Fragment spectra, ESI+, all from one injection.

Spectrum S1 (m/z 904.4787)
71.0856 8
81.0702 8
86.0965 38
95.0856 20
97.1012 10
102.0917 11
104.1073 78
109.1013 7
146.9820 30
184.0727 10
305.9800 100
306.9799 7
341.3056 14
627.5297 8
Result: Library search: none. No confident formula. Small ions: 109.1013 C8H13+, 104.1073 C5H14NO+, 102.0917 C5H12NO+, 97.1012 C7H13+, 95.0856 C7H11+, 86.0965 C5H12N+, 81.0702 C6H9+, 71.0856 C5H11+. Possible markers: 104.1073 (choline). RT 8.4 min.

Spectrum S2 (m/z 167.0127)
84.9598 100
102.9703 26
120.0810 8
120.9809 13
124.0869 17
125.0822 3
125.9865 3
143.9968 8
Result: Likely inorganic or metal-containing ion. Estimated probability 0.80. RT 8.5 min.

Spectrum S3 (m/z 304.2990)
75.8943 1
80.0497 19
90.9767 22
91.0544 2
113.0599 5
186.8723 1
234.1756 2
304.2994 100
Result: Composition C21H38N+; not identified further. A better scan would help confirm this. RT 8.5 min.
